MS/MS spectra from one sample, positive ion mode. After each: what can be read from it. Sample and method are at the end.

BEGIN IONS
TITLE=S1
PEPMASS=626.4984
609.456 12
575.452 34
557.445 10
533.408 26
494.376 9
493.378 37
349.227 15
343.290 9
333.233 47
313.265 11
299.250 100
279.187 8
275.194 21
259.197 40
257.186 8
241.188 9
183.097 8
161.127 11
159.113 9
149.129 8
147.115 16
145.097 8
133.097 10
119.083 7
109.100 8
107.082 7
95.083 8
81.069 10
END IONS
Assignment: Ion formula probably C36H68NO7+. This scan alone may not settle the call. Some main peaks are unassigned, so the spectrum may be mixed. tR 15.8 min.

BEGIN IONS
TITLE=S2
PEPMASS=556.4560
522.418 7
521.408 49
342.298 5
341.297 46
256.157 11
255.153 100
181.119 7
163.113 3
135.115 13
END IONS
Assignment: Ion formula probably C32H62NO6+. This scan alone may not settle the call. Some main peaks are unassigned, so the spectrum may be mixed. tR 15.8 min.

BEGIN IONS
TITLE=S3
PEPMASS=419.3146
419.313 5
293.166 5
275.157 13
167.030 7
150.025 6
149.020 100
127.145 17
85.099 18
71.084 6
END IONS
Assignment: The ion is C26H43O4+. This scan alone may not settle the call. Some main peaks are unassigned, so the spectrum may be mixed. tR 15.8 min.

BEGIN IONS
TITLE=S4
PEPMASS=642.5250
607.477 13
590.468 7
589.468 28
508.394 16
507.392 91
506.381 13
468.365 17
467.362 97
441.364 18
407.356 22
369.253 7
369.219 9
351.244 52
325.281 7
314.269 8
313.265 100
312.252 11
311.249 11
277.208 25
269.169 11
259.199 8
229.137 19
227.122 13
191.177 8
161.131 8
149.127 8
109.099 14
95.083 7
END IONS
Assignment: Ion formula probably C37H72NO7+. This scan alone may not settle the call. Some main peaks are unassigned, so the spectrum may be mixed. tR 15.9 min.

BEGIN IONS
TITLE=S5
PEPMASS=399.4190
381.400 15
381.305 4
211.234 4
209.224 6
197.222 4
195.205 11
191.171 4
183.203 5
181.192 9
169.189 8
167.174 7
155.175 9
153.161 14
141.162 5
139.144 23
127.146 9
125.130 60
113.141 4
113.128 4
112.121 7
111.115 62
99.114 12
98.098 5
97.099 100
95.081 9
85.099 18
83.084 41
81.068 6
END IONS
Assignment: Ion formula probably C26H55O2+. Another ion of the same compound would help confirm this. Some main peaks are unassigned, so the spectrum may be mixed. tR 15.9 min.

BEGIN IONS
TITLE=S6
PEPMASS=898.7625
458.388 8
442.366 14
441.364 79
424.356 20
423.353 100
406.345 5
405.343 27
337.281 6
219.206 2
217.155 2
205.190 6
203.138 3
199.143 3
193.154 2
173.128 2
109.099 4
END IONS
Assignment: Ion formula probably C60H100NO4+. Another ion of the same compound would help confirm this. Confidence 0.67. tR 15.7 min.

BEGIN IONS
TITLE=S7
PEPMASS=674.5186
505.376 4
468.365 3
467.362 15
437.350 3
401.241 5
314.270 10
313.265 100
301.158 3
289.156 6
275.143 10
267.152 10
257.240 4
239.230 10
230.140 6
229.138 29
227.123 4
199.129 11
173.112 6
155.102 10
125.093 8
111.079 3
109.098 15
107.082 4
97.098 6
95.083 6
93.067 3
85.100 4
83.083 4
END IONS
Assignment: The ion is C37H72NO9+. This scan alone may not settle the call. Some main peaks are unassigned, so the spectrum may be mixed. tR 16.0 min.

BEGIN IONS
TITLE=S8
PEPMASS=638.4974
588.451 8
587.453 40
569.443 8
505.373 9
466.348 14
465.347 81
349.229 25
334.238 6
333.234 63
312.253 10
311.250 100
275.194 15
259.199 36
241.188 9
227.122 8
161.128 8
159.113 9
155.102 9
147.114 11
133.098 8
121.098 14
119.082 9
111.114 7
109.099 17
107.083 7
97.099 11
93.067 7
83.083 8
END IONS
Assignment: Ion formula probably C37H68NO7+. This scan alone may not settle the call. Some main peaks are unassigned, so the spectrum may be mixed. tR 15.7 min.

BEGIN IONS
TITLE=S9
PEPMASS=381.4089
223.231 2
211.233 3
195.206 6
183.205 6
181.190 4
169.190 4
167.175 6
155.174 5
153.160 7
141.162 9 C10H21+
139.145 12
127.144 6
125.130 35
113.129 2
112.119 3
111.114 85
109.105 3
99.113 9
98.102 7
97.099 100 C7H13+
85.099 26
84.087 2
83.084 50 C6H11+
81.068 5 C6H9+
71.084 12 C5H11+
END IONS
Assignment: Ion formula probably C26H53O+. Another ion of the same compound would help confirm this. Confidence 0.83. tR 15.9 min.

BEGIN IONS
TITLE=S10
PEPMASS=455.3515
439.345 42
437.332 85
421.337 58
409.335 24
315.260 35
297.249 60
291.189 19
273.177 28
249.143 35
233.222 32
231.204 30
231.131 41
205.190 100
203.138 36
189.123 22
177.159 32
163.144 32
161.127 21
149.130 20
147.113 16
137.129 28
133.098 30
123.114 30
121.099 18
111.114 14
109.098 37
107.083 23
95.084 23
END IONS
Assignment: The ion is C30H47O3+. This scan alone may not settle the call. Some main peaks are unassigned, so the spectrum may be mixed. tR 16.0 min.

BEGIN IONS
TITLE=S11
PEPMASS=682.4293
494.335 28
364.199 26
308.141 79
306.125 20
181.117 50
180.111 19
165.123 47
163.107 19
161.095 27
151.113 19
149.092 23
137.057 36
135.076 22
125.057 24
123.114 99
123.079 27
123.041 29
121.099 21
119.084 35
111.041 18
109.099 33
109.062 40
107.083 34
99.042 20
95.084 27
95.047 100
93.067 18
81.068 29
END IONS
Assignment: Ranked ion formulas (unconfirmed): C38H61NNaO8+ 0.09. tR 15.8 min.

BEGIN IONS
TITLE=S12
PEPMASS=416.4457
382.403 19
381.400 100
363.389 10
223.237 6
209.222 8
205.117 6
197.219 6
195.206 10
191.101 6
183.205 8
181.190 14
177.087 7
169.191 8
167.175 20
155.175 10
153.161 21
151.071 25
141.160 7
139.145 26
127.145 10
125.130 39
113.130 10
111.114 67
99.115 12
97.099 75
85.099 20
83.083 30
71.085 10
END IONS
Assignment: The ion is C26H58NO2+. This scan alone may not settle the call. Some main peaks are unassigned, so the spectrum may be mixed. tR 15.9 min.

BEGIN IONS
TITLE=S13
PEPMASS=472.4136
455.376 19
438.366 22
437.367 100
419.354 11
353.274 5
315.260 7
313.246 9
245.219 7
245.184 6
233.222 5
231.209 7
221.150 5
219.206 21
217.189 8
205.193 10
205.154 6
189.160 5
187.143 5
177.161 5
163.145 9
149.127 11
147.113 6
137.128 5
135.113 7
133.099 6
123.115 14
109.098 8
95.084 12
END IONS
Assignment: Ion formula probably C31H54NO2+. tR 15.9 min.

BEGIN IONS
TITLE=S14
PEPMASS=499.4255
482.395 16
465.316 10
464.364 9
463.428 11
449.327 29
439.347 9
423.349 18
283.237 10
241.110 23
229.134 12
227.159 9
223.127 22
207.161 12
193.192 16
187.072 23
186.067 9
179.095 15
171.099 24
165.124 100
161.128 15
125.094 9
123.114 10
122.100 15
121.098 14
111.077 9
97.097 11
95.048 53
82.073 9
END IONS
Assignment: Ion formula probably C32H55N2O2+. This scan alone may not settle the call. tR 16.0 min.

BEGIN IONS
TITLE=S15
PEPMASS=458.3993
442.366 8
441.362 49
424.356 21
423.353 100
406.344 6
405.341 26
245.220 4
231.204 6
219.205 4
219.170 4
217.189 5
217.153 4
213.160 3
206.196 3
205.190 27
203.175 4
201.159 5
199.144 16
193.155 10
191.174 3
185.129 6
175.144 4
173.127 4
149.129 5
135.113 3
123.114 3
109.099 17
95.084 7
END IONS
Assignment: The ion is C30H52NO2+. This scan alone may not settle the call. tR 15.7 min.

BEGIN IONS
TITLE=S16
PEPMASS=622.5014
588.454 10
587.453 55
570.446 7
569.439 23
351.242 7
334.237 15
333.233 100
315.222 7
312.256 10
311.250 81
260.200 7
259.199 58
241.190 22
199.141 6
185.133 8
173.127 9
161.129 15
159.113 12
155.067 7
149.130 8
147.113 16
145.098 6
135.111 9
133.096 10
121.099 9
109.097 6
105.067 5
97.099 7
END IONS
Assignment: Ion formula probably C37H68NO6+. Some main peaks are unassigned, so the spectrum may be mixed. tR 16.0 min.

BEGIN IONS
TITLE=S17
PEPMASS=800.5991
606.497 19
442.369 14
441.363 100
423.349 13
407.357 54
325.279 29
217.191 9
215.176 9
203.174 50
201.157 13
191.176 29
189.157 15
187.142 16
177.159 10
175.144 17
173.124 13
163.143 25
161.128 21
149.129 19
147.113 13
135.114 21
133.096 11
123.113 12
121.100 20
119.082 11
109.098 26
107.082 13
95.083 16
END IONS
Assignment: Ion formula probably C48H82NO8+. This scan alone may not settle the call. Some main peaks are unassigned, so the spectrum may be mixed. tR 16.0 min.

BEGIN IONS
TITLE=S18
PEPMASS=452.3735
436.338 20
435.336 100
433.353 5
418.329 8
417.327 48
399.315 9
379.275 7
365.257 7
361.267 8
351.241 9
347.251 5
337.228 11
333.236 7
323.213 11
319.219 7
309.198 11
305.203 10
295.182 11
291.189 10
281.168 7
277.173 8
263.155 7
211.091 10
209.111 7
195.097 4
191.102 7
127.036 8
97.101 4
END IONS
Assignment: Ranked ion formulas (unconfirmed): C27H50NO4+ 0.33. tR 15.9 min.

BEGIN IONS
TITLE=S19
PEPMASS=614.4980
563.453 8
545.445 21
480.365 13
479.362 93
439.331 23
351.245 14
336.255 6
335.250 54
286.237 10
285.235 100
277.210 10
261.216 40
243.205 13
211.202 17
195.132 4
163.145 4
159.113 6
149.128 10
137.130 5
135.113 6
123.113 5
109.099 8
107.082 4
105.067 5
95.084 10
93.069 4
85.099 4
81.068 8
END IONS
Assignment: Ion formula probably C35H68NO7+. This scan alone may not settle the call. Some main peaks are unassigned, so the spectrum may be mixed. tR 15.8 min.

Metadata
Sample origin: Euphorbia cyparissias
MS platform: Maxis II q-TOF
Preparation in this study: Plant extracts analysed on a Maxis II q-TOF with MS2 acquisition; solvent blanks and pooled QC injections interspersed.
Data set: Various plant parts
Keywords: Euphorbia, LC-MS
Repository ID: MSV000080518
